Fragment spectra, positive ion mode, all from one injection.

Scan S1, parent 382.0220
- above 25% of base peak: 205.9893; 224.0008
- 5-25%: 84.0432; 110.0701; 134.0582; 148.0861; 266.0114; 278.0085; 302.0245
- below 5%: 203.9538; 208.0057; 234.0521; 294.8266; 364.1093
Precursor loses C6H8O6 to 205.9893. By mass alone: 148.0861 C8H10N3+. Formula: undetermined. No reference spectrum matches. Eluted at 3.0 min.

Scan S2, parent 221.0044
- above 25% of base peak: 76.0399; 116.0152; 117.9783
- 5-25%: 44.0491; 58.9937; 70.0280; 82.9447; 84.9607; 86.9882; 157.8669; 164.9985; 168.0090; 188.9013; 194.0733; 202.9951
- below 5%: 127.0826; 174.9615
Best ion formula, uncertain: C6H9N2O3S2+. This spectrum alone may not be enough to confirm it. Eluted at 2.8 min.
Peak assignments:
  117.9783 C3H4NS2+ loss of C3H5NO3
  116.0152 C4H6NOS+ loss of C2H3NO2S
  76.0399 C2H6NO2+ loss of C4H3NOS2
  70.0280 C3H4NO+ loss of C3H5NO2S2
  44.0491 C2H6N+ loss of C4H3NO3S2
Ranked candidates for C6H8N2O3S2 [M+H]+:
  0.24 O=C(O)CNC(=O)C1CSC(=S)N1
  0.76 other

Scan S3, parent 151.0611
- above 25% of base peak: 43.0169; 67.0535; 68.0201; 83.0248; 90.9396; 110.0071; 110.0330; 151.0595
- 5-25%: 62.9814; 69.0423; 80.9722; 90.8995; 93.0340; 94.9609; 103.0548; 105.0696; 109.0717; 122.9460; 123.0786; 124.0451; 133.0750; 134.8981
By mass alone: 105.0696 C8H9+. Formula: undetermined. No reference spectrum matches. Eluted at 3.3 min.

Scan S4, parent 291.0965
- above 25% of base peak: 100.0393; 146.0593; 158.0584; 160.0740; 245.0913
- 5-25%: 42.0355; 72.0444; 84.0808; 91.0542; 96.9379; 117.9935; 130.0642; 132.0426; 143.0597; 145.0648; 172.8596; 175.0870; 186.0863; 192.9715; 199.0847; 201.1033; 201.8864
Precursor loses CH2O2 to 245.0913. By mass alone: 143.0597 C9H7N2+, 130.0642 C9H8N+, 100.0393 C4H6NO2+, 91.0542 C7H7+, 84.0808 C5H10N+, 72.0444 C3H6NO+. Commonly read as 91.0542 (benzyl or tropylium), though other structures fit. Formula: undetermined. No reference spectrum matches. Eluted at 3.4 min.

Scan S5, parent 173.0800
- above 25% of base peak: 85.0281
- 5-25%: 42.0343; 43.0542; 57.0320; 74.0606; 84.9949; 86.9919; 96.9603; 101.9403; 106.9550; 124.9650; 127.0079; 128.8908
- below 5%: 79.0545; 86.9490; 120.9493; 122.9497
By mass alone: 85.0281 C4H5O2+, 43.0542 C3H7+, 42.0343 C2H4N+. Formula: undetermined. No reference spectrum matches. Eluted at 3.3 min.

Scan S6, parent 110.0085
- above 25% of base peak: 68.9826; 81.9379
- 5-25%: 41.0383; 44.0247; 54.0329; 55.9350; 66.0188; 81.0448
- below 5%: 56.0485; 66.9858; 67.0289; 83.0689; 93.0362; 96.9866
Likely inorganic or metal-containing ion. Eluted at 3.4 min.

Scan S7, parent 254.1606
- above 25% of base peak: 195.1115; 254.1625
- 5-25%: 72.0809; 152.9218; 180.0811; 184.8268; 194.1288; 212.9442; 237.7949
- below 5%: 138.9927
By mass alone: 72.0809 C4H10N+. Formula: undetermined. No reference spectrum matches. Eluted at 3.0 min.

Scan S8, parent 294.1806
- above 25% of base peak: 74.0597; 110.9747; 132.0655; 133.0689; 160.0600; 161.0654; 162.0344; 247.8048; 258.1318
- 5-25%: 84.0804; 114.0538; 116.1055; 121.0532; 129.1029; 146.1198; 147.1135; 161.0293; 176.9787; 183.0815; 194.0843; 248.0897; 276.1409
By mass alone: 132.0655 C5H10NO3+, 84.0804 C5H10N+, 74.0597 C3H8NO+. Formula: undetermined. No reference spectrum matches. Eluted at 2.9 min.

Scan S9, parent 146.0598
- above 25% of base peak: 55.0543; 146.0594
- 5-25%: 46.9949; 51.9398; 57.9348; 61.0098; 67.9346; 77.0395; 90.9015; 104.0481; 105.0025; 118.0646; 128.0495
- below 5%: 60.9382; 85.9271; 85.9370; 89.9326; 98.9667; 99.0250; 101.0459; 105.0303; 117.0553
The ion is C9H8NO+. Eluted at 2.9 min.

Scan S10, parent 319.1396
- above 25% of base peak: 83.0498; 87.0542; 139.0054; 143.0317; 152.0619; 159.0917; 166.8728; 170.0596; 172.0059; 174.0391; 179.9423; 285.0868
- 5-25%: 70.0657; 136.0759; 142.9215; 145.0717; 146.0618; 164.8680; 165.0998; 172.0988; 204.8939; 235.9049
By mass alone: 159.0917 C10H11N2+, 136.0759 C8H10NO+, 70.0657 C4H8N+. Commonly read as 159.0917 (tryptophan immonium), 136.0759 (tyrosine immonium), though other structures fit. Formula: undetermined. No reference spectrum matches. Eluted at 3.2 min.

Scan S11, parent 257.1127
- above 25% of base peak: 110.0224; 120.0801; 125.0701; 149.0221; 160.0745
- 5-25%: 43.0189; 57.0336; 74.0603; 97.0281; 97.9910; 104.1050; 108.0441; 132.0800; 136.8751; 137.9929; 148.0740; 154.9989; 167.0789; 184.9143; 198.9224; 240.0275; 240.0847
C11H17N2O5+; most likely C11H16N2O5 as [M+H]+. No structure assigned. Eluted at 2.8 min.
Peak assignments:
  160.0745 C10H10NO+ loss of CH7NO4
  149.0221 C8H5O3+ loss of C3H12N2O2
  132.0800 C9H10N+ loss of C2H7NO5
  125.0701 C6H9N2O+ loss of C5H8O4
  120.0801 C8H10N+ loss of C3H7NO5
  108.0441 C6H6NO+ loss of C5H11NO4
  97.0281 C5H5O2+ loss of C6H12N2O3
  74.0603 C3H8NO+ loss of C8H9NO4
  57.0336 C3H5O+
Ranked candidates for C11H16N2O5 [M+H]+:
  0.21 1-(beta-Ribofuranosyl)-1,4-dihydronicotinamide, NC(=O)C1=CN(C2OC(CO)C(O)C2O)C=CC1
  0.05 C=C1NC(=O)C(C)=CN1C1OC(CO)C(O)C1O
  0.74 other

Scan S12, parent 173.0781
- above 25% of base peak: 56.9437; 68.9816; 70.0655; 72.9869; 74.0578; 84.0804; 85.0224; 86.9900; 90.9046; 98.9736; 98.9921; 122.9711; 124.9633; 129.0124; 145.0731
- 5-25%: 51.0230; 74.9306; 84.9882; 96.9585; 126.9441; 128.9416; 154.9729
Formula: undetermined. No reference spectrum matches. Eluted at 3.0 min.

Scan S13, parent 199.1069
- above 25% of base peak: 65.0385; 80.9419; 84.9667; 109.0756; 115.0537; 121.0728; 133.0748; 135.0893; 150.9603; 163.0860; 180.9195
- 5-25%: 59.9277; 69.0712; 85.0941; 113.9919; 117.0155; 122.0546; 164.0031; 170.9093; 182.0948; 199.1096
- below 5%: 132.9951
Precursor loses 2 H2O to 163.0860. By mass alone: 109.0756 C6H9N2+, 65.0385 C5H5+. Formula: undetermined. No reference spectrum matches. Eluted at 3.4 min.

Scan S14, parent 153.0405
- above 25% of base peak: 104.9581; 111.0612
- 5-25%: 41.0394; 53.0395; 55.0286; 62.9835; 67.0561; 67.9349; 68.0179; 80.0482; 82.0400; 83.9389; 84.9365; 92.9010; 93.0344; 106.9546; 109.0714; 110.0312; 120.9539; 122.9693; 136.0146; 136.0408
C5H5N4O2+; most likely C5H4N4O2 as [M+H]+. No structure assigned. Some main peaks are unassigned, so the spectrum may be mixed. Eluted at 3.0 min.

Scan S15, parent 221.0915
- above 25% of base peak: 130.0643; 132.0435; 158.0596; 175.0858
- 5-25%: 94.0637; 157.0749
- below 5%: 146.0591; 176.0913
[M+H]+ of C11H12N2O3; best candidate, uncertain: Oxindolylalanine, NC(CC1C(=O)Nc2ccccc21)C(=O)O. Eluted at 3.3 min.
Peak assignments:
  175.0858 C10H11N2O+ loss of CH2O2
  158.0596 C10H8NO+ loss of CH5NO2
  157.0749 C10H9N2+ loss of CH2O2 + H2O
  132.0435 C8H6NO+ loss of C3H7NO2
  130.0643 C9H8N+ loss of C2H5NO3
Ranked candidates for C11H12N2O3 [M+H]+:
  0.62 Oxindolylalanine, NC(CC1C(=O)Nc2ccccc21)C(=O)O
  0.04 O=C(O)C1CC2c3ccccc3NOC2N1
  0.04 2-(3-amino-2-oxo-3,4-dihydro-1H-quinolin-4-yl)acetic acid, NC1C(=O)Nc2ccccc2C1CC(=O)O
  0.03 O=C(O)C1CC2(O)c3ccccc3NC2N1
  0.27 other

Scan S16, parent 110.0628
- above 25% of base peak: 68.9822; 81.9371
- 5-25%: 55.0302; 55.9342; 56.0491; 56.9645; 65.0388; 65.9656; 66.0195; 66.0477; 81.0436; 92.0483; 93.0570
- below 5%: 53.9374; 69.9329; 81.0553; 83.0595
Formula: undetermined. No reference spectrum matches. Eluted at 3.0 min.

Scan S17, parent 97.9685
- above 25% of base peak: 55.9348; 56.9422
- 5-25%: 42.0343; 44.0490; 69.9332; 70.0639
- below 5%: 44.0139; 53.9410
Likely inorganic or metal-containing ion. Eluted at 3.0 min.

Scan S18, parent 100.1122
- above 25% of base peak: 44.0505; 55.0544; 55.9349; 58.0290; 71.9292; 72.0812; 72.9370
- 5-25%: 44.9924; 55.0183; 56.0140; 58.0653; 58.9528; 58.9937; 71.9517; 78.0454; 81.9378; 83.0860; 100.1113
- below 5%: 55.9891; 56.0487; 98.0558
Best ion formula, uncertain: C6H14N+. This spectrum alone may not be enough to confirm it. Some main peaks are unassigned, so the spectrum may be mixed. Eluted at 2.8 min.

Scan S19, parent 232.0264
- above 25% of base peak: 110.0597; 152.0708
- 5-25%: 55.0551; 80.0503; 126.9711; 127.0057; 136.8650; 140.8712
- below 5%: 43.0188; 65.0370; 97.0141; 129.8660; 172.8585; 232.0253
[M+H]+ of C8H9NO5S; best candidate, uncertain: Paracetamol sulfate, CC(=O)Nc1ccc(OS(=O)(=O)O)cc1. This spectrum alone may not be enough to confirm it. Eluted at 3.1 min.
Peak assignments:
  232.0253 C8H10NO5S+ precursor
  152.0708 C8H10NO2+ loss of SO3
  127.0057 C2H7O4S+ loss of C6H3NO
  126.9711 C4HNO2S+•
  110.0597 C6H8NO+ loss of C2H2O4S
Ranked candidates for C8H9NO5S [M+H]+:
  0.52 Paracetamol sulfate, CC(=O)Nc1ccc(OS(=O)(=O)O)cc1
  0.48 other

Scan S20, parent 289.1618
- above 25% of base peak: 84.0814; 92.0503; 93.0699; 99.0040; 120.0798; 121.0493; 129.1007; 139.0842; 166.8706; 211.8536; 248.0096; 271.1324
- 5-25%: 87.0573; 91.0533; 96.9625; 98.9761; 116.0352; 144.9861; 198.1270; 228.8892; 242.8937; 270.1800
By mass alone: 120.0798 C8H10N+, 93.0699 C7H9+, 91.0533 C7H7+, 84.0814 C5H10N+. Commonly read as 120.0798 (phenylalanine immonium), 91.0533 (benzyl or tropylium), 84.0814 (lysine or pipecolate immonium), though other structures fit. Formula: undetermined. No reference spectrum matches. Eluted at 3.3 min.

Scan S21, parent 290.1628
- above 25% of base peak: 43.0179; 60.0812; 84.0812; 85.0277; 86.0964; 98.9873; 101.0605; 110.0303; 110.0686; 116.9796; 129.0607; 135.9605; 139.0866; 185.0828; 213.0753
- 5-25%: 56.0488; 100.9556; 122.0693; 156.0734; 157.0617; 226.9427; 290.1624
By mass alone: 139.0866 C7H11N2O+, 86.0964 C5H12N+, 85.0277 C4H5O2+, 84.0812 C5H10N+, 60.0812 C3H10N+, 56.0488 C3H6N+, 43.0179 C2H3O+. Commonly read as 86.0964 (leucine or isoleucine immonium), 85.0277 (the acylcarnitine marker), 84.0812 (lysine or pipecolate immonium), though other structures fit. Formula: undetermined. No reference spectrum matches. Eluted at 3.2 min.

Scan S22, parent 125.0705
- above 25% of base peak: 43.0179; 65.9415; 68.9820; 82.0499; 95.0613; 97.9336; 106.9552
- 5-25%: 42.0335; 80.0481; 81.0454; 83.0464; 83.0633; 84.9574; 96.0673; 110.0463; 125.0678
Best ion formula, uncertain: C6H9N2O+. This ion alone may not settle the call. Some main peaks are unassigned, so the spectrum may be mixed. Eluted at 3.4 min.

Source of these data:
Organism or sample type: Homo sapiens
Mass spectrometer: 6545 Q-TOF LC/MS
Method: reversed-phase LC
Dose: 5 uL injection
Project: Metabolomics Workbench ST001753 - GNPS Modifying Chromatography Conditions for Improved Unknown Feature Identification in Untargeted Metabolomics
Keywords: GNPS
MassIVE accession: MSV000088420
